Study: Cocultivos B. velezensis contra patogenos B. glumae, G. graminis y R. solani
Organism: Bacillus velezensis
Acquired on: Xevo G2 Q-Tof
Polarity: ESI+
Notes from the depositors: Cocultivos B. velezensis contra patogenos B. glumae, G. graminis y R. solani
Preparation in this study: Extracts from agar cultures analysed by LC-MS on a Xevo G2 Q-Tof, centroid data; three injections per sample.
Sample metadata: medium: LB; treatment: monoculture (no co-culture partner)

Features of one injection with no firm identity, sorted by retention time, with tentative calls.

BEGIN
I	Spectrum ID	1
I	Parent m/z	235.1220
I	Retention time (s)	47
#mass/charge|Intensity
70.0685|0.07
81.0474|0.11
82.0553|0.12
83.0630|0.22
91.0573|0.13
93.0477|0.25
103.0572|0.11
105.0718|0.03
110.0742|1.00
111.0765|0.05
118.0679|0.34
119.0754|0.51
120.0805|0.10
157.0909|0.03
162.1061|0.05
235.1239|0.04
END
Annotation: Tentative composition C11H15N4O2+. A better scan would help confirm this. Some main peaks are unassigned, so the spectrum may be mixed.

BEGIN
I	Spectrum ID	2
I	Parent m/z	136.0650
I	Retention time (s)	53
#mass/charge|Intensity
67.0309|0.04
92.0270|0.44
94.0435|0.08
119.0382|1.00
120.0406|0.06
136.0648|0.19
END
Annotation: Tentative formulas, best first: C4H11ClN3+, score 0.25. Losses from the precursor: NH3 to 119.0382.

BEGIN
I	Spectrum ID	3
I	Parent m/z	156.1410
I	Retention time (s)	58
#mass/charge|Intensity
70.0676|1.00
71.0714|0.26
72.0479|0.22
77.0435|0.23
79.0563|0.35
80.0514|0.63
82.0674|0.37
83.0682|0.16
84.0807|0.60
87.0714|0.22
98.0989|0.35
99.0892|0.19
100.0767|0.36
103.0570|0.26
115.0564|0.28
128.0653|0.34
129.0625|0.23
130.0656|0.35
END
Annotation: Losses from the precursor: C4H8 to 100.0767. By mass alone: 100.0767 C5H10NO+.

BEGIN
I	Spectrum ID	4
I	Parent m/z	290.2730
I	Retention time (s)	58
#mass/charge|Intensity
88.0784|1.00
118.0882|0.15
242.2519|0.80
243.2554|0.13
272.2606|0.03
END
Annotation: Tentative composition C16H36NO3+. Some main peaks are unassigned, so the spectrum may be mixed.

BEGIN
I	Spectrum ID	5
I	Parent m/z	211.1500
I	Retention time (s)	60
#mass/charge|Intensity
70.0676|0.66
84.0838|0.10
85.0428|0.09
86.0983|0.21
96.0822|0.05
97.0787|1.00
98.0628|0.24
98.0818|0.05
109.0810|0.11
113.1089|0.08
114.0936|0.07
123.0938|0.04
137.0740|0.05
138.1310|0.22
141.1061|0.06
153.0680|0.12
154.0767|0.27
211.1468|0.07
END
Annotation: No confident match or formula.

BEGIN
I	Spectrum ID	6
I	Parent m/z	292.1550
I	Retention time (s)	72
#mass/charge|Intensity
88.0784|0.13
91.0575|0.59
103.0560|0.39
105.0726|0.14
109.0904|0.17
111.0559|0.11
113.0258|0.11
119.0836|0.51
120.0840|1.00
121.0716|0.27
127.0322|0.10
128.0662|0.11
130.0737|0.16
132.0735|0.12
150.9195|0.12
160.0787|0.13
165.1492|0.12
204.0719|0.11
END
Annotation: By mass alone: 111.0559 C5H7N2O+.

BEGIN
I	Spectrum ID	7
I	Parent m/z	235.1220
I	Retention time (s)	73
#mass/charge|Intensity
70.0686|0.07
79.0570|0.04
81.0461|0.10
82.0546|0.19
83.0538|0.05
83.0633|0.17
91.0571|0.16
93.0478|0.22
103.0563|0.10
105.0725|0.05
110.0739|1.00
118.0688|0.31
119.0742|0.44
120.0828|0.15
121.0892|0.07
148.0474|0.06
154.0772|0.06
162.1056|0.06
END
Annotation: [M+H]+ of C11H14N4O2, probably Cyclo(his-pro), O=C1C(Cc2cnc[nH]2)N=C(O)C2CCCN12. Class: Carboxylic acids and derivatives. A better scan would help confirm this. Confidence 0.72.
Candidates for C11H14N4O2 [M+H]+, with the chance of each: Cyclo(his-pro), O=C1C(Cc2cnc[nH]2)N=C(O)C2CCCN12 (72%); something else (28%)
Assigned peaks: m/z 81.0461 C4H5N2+ (*Cc1cnc[nH]1); m/z 119.0742 C8H9N+•

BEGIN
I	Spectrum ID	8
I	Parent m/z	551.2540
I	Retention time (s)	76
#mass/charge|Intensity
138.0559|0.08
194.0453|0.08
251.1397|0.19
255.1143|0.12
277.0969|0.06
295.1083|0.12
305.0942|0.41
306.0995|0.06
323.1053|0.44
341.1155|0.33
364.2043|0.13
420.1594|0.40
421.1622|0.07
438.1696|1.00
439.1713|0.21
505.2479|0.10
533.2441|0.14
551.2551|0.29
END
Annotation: Ion C27H36N4NaO7+, likely [M+Na]+ of C27H36N4O7; structure open. Confidence 0.82.
Assigned peaks: m/z 138.0559 C7H8NO2+; m/z 194.0453 C9H8NO4+; m/z 251.1397 C13H19N2O3+; m/z 255.1143 C15H15N2O2+; m/z 277.0969 C15H14N2NaO2+; m/z 295.1083 C15H16N2NaO3+; m/z 305.0942 C18H13N2O3+; m/z 323.1053 C18H15N2O4+; m/z 341.1155 C18H17N2O5+; m/z 364.2043 C22H26N3O2+; m/z 505.2479 C26H34N4NaO5+ (CH2O2 lost); m/z 551.2551 C27H36N4NaO7+ precursor

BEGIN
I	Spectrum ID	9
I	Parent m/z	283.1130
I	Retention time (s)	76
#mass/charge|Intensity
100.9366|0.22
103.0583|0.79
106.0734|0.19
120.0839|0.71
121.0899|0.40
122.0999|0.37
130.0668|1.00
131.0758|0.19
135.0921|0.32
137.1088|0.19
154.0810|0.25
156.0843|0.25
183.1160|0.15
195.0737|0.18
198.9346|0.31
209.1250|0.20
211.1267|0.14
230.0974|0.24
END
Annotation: Tentative composition C13H19N2O3S+.

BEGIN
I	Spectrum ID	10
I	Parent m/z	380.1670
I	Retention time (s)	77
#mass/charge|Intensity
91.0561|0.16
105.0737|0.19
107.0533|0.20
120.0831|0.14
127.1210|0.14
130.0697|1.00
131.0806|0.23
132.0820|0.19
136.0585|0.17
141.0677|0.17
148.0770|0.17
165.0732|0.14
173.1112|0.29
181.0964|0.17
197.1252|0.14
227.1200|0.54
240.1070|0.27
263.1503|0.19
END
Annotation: By mass alone: 132.0820 C9H10N+.

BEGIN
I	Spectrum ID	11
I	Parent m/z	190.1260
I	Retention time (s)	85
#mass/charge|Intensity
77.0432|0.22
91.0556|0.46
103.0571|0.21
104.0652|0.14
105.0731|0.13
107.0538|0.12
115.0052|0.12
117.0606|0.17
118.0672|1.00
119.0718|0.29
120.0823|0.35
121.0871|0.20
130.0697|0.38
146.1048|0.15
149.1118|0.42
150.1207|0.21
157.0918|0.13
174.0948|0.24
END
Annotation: By mass alone: 120.0823 C8H10N+, 91.0556 C7H7+.

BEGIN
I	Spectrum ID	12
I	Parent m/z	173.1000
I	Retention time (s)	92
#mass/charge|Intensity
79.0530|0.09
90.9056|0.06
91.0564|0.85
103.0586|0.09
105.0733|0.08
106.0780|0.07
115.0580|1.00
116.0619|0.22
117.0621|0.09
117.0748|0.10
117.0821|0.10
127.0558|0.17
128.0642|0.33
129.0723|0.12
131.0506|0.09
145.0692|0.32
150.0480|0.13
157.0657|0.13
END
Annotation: Losses from the precursor: C2H4 to 145.0692.

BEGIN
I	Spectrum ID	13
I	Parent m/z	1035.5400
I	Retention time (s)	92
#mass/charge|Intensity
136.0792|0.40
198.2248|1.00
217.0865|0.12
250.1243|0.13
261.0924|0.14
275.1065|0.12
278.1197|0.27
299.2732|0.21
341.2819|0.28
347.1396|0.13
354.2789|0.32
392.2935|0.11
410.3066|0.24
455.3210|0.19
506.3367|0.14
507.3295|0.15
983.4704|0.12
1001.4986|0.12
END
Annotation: Tentative composition C47H75N10O16+. Confidence 0.58.
Assigned peaks: m/z 217.0865 C13H13O3+; m/z 250.1243 C17H16NO+; m/z 341.2819 C19H37N2O3+; m/z 392.2935 C22H38N3O3+; m/z 1001.4986 C46H69N10O15+ (CH6O lost)

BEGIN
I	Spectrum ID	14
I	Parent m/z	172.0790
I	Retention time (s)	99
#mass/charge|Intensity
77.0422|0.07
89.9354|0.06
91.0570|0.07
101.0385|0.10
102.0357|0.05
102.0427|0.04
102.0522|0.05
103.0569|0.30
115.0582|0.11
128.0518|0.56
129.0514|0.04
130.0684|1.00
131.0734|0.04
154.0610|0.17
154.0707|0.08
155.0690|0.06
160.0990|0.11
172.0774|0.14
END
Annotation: Losses from the precursor: C2H2O to 130.0684.

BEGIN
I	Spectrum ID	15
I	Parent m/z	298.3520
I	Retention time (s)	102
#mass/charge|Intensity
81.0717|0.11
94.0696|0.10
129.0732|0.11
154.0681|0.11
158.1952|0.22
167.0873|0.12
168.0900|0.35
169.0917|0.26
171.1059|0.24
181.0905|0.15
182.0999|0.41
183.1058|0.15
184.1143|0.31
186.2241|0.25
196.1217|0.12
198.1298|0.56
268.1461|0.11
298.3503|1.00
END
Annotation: No annotation.

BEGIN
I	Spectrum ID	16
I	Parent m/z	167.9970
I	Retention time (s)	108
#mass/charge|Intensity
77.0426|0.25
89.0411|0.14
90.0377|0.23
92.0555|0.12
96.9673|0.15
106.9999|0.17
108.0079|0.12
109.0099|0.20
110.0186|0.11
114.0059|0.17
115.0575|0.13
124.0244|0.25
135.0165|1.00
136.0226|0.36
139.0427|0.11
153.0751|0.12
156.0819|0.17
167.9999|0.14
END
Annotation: No confident match or formula.

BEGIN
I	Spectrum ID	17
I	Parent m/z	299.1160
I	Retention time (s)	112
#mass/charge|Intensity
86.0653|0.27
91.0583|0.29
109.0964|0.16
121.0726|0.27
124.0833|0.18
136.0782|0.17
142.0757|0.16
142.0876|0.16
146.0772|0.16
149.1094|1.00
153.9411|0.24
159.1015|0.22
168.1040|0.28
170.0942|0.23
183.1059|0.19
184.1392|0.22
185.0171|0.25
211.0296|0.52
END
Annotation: By mass alone: 142.0876 C7H12NO2+.

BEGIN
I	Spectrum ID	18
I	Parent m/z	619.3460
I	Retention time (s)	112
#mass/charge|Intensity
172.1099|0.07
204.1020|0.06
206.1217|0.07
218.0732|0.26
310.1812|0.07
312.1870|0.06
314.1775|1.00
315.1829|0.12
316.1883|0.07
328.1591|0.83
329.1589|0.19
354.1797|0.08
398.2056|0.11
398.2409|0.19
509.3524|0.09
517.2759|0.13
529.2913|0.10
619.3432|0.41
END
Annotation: Tentative formulas, best first: C33H51N2O7S+, score 0.08.

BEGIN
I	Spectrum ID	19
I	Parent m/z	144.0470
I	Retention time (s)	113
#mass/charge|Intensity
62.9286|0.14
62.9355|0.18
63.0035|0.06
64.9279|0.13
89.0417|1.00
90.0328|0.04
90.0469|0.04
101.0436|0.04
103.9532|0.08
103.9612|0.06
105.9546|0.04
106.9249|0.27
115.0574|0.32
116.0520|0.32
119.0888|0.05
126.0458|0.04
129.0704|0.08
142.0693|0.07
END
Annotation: Losses from the precursor: CO to 116.0520.

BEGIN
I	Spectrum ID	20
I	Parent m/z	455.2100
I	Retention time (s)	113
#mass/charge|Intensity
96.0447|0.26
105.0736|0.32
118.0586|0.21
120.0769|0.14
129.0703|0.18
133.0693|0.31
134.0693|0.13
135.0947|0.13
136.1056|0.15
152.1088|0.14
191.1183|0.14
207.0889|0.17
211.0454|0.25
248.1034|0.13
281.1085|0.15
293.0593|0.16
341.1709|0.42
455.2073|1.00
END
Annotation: By mass alone: 129.0703 C10H9+.

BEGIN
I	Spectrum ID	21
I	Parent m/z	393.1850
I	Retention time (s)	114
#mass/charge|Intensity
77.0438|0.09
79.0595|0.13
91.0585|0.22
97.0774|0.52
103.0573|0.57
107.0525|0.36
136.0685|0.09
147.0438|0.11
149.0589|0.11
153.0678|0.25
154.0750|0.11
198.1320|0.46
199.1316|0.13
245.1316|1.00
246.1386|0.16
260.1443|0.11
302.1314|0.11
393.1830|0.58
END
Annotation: By mass alone: 97.0774 C5H9N2+.

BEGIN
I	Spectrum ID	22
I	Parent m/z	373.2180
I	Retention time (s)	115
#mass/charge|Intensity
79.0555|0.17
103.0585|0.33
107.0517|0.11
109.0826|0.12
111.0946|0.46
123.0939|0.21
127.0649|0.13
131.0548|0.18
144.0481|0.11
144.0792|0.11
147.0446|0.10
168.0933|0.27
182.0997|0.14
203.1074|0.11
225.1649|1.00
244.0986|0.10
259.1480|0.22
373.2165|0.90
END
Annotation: By mass alone: 79.0555 C6H7+.

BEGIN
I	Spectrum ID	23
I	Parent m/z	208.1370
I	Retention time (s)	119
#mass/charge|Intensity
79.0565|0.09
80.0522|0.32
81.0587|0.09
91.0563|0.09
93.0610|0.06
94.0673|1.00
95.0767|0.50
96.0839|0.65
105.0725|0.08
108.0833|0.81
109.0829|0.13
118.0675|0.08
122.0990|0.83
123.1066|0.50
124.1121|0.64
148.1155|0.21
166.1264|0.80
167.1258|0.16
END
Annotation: Losses from the precursor: C2H2O to 166.1264, C2H4O2 to 148.1155.

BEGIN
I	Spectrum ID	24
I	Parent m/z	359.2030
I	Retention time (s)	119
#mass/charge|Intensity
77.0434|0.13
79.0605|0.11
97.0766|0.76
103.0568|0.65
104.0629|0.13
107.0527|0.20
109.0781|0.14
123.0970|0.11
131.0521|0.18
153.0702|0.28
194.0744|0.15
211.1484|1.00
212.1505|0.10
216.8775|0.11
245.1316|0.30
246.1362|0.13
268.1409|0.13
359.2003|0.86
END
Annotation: By mass alone: 97.0766 C5H9N2+.

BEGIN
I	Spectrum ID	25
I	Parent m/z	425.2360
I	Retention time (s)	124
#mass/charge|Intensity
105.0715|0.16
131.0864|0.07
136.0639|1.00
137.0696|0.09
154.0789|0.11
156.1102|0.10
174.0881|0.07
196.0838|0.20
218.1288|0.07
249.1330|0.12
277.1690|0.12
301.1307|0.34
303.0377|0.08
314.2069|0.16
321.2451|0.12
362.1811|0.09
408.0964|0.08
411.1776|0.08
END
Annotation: Tentative composition C26H33O5+. A better scan would help confirm this. Some main peaks are unassigned, so the spectrum may be mixed.
